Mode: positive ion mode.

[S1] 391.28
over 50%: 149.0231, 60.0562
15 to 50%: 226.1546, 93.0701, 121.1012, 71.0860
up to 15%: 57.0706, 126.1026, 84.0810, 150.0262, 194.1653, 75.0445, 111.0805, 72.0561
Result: Fragments with one fitting formula: 121.1012 C9H13+, 93.0701 C7H9+, 84.0810 C5H10N+, 71.0860 C5H11+, 57.0706 C4H9+. Elutes at 186 s.

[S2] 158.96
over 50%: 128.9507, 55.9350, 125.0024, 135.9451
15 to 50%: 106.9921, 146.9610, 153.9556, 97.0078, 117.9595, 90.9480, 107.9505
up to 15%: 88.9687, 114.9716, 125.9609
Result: Likely inorganic or metal-containing ion. Estimated probability 0.80. Elutes at 187 s.

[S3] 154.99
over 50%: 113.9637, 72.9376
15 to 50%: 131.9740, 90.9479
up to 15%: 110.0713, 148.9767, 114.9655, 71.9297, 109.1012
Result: Likely inorganic or metal-containing ion. Estimated probability 0.80. Elutes at 187 s.

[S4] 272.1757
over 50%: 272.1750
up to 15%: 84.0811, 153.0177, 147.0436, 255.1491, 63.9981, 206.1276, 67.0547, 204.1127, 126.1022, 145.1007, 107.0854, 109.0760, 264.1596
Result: Fragments with one fitting formula: 109.0760 C6H9N2+, 107.0854 C8H11+, 84.0811 C5H10N+, 67.0547 C5H7+. Elutes at 189 s.

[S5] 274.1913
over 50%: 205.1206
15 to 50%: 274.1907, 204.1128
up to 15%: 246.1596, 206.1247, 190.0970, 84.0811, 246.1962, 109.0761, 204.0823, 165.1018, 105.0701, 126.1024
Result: Fragments with one fitting formula: 84.0811 C5H10N+. Elutes at 190 s.

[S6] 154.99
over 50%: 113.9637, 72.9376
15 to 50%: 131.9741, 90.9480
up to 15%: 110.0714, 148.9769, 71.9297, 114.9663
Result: Likely inorganic or metal-containing ion. Estimated probability 0.80. Elutes at 192 s.

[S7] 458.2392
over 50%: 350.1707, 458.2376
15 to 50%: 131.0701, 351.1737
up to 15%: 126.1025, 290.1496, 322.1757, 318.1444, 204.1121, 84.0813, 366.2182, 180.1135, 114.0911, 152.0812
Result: Fragments with one fitting formula: 131.0701 C6H11O3+, 84.0813 C5H10N+. Elutes at 192 s.

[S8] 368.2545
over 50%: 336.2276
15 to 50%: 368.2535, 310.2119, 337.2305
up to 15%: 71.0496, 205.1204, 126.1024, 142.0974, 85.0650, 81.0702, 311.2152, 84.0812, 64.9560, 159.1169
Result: Fragments with one fitting formula: 71.0496 C4H7O+. Elutes at 193 s.

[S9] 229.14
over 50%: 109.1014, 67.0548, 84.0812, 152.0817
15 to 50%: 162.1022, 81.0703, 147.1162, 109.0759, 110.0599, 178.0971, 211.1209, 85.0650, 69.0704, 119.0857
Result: Fragments with one fitting formula: 152.0817 C7H10N3O+. Elutes at 193 s.

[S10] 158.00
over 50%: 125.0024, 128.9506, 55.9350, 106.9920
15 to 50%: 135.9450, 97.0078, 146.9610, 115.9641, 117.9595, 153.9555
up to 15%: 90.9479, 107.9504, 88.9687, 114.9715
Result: Likely inorganic or metal-containing ion. Estimated probability 0.80. Elutes at 194 s.

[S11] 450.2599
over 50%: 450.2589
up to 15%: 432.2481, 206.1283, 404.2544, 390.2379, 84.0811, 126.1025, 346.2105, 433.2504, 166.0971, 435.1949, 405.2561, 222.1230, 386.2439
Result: Fragments with one fitting formula: 166.0971 C8H12N3O+, 84.0811 C5H10N+. Elutes at 194 s.

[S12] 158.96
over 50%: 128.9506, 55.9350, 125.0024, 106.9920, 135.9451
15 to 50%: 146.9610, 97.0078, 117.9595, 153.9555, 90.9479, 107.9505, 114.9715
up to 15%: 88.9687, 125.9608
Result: Likely inorganic or metal-containing ion. Estimated probability 0.80. Elutes at 194 s.

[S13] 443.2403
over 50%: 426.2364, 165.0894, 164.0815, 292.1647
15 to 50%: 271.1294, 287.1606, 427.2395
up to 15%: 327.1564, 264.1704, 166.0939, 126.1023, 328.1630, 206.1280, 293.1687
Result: Fragments with one fitting formula: 164.0815 C8H10N3O+. Elutes at 194 s.

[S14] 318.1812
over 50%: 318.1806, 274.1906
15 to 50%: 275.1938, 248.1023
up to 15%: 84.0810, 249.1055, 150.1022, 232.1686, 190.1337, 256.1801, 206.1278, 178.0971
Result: Fragments with one fitting formula: 150.1022 C8H12N3+, 84.0810 C5H10N+. Elutes at 194 s.

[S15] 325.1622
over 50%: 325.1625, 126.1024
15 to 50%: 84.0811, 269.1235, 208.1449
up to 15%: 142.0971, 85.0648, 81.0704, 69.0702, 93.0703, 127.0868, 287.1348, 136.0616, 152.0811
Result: Fragments with one fitting formula: 142.0971 C6H12N3O+, 136.0616 C5H6N5+, 127.0868 C6H11N2O+, 93.0703 C7H9+, 85.0648 C5H9O+, 84.0811 C5H10N+, 81.0704 C6H9+, 69.0702 C5H9+. Elutes at 195 s.

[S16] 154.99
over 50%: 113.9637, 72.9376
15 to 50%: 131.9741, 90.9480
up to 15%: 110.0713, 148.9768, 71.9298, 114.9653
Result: Likely inorganic or metal-containing ion. Estimated probability 0.80. Elutes at 195 s.

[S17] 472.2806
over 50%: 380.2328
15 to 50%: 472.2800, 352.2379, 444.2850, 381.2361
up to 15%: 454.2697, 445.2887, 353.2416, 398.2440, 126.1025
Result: Not annotated. Elutes at 196 s.

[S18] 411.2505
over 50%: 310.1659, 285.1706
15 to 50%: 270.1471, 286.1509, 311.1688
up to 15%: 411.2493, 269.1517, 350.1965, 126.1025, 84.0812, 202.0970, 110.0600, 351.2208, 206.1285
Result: Fragments with one fitting formula: 110.0600 C6H8NO+, 84.0812 C5H10N+. Elutes at 197 s.

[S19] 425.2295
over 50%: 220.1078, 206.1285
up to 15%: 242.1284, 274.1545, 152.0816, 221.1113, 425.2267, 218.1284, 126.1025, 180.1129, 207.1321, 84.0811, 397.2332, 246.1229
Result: Fragments with one fitting formula: 152.0816 C7H10N3O+. Elutes at 197 s.

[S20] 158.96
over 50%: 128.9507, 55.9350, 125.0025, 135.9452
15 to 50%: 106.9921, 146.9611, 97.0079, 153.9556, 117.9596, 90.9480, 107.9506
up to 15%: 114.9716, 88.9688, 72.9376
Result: Likely inorganic or metal-containing ion. Estimated probability 0.80. Elutes at 198 s.

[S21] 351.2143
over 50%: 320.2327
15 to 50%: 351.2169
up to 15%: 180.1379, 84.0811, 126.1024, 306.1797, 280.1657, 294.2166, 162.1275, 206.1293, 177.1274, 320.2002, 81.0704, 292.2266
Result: Fragments with one fitting formula: 162.1275 C11H16N+, 84.0811 C5H10N+. Elutes at 198 s.

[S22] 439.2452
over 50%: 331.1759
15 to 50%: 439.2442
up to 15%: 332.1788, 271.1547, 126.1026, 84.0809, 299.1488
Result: No annotation. Elutes at 199 s.

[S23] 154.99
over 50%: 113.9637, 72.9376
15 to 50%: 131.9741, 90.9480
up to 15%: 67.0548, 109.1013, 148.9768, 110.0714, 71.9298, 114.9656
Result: Likely inorganic or metal-containing ion. Estimated probability 0.80. Elutes at 199 s.

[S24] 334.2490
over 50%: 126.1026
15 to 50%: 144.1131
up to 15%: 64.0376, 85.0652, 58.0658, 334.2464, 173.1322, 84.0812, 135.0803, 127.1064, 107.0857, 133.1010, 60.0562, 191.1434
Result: Fragments with one fitting formula: 173.1322 C13H17+, 144.1131 C6H14N3O+, 135.0803 C9H11O+, 85.0652 C5H9O+, 84.0812 C5H10N+, 58.0658 C3H8N+. Elutes at 201 s.

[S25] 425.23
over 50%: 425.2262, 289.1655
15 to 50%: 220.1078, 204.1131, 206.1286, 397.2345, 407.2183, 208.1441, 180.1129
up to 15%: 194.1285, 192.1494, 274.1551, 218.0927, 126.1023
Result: No annotation. Elutes at 201 s.

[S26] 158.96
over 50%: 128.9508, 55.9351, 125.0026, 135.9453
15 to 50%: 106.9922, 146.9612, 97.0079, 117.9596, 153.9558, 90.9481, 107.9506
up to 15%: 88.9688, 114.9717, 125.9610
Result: Likely inorganic or metal-containing ion. Estimated probability 0.80. Elutes at 201 s.

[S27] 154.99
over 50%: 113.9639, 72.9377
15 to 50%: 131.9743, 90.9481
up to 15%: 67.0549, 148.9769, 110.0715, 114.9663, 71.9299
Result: Likely inorganic or metal-containing ion. Estimated probability 0.80. Elutes at 202 s.

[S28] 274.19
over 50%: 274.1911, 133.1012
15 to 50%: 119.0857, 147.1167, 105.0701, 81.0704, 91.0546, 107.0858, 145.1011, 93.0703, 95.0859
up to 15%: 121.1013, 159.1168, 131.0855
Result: Fragments with one fitting formula: 159.1168 C12H15+, 147.1167 C11H15+, 145.1011 C11H13+, 133.1012 C10H13+, 131.0855 C10H11+, 121.1013 C9H13+, 119.0857 C9H11+, 107.0858 C8H11+, 105.0701 C8H9+, 95.0859 C7H11+, 93.0703 C7H9+, 91.0546 C7H7+, 81.0704 C6H9+. Elutes at 203 s.

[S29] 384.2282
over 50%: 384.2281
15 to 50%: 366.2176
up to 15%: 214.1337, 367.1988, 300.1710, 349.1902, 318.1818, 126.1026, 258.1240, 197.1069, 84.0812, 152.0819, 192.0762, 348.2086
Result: Fragments with one fitting formula: 152.0819 C7H10N3O+, 84.0812 C5H10N+. Elutes at 203 s.

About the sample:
Sample origin: Euphorbiaceae
MS platform: Q-Exactive Plus
Preparation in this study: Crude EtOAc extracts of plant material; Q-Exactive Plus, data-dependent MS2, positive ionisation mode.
Material: plant crude extract
Extract: ethyl acetate
Setting: New Caledonia
Method: Q-Exactive Plus, ddMS2, positive mode
Title: New Caledonian Euphorbiaceae part1
Accession: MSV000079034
